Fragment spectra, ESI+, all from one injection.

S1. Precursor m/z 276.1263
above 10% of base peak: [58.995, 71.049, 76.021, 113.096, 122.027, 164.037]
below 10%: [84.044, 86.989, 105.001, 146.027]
Low-mass fragments fit 113.096 C7H13O+, 84.044 C4H6NO+, 71.049 C4H7O+. RT 244 s.

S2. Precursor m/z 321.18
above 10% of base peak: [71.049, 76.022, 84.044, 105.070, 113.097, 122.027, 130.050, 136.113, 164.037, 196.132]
Low-mass fragments fit 130.050 C5H8NO3+, 113.097 C7H13O+, 105.070 C8H9+, 84.044 C4H6NO+, 71.049 C4H7O+. Commonly read as 84.044 (glutamate or glutamine fragment), though other structures fit. RT 242 s.

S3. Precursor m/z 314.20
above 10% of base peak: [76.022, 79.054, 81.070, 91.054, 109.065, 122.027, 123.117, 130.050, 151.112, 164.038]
Low-mass fragments fit 151.112 C10H15O+, 123.117 C9H15+, 109.065 C7H9O+, 91.054 C7H7+, 81.070 C6H9+, 79.054 C6H7+. Commonly read as 91.054 (benzyl or tropylium), though other structures fit. RT 243 s.

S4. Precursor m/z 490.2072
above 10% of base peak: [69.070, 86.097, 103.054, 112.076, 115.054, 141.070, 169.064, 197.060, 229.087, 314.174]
Low-mass fragments fit 141.070 C11H9+, 115.054 C9H7+, 112.076 C6H10NO+, 103.054 C8H7+, 86.097 C5H12N+, 69.070 C5H9+. RT 246 s.

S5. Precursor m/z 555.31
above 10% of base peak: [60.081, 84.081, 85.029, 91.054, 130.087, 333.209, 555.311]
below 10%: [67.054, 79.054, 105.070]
Low-mass fragments fit 130.087 C6H12NO2+, 105.070 C8H9+, 91.054 C7H7+, 85.029 C4H5O2+, 84.081 C5H10N+, 79.054 C6H7+, 67.054 C5H7+, 60.081 C3H10N+. Commonly read as 91.054 (benzyl or tropylium), 85.029 (the acylcarnitine marker), though other structures fit. RT 245 s.

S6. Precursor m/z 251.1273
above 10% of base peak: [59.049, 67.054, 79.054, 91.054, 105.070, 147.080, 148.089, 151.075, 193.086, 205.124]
Low-mass fragments fit 105.070 C8H9+, 91.054 C7H7+, 79.054 C6H7+, 67.054 C5H7+, 59.049 C3H7O+. Commonly read as 91.054 (benzyl or tropylium), though other structures fit. RT 247 s.

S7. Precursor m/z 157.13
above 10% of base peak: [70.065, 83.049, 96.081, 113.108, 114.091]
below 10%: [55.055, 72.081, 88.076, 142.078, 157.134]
Unknown. RT 242 s.

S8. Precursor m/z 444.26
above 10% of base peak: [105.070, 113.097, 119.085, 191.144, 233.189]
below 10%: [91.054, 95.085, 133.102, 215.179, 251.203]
Low-mass fragments fit 133.102 C10H13+, 119.085 C9H11+, 113.097 C7H13O+, 105.070 C8H9+, 95.085 C7H11+, 91.054 C7H7+. RT 243 s.

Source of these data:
Sample origin: Homo sapiens
Mass spectrometer: Q Exactive
Study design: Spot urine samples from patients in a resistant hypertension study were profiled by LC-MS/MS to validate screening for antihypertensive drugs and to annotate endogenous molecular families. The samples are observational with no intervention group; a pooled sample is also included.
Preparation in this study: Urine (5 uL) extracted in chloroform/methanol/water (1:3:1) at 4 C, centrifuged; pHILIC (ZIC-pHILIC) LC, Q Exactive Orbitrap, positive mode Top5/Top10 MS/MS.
Method: pHILIC, Q Exactive, positive mode MS/MS
Material: urine
Extract: chloroform/methanol/water (1:3:1)
Clinical group: resistant hypertension patients
Smoking: ExSmoker
Project: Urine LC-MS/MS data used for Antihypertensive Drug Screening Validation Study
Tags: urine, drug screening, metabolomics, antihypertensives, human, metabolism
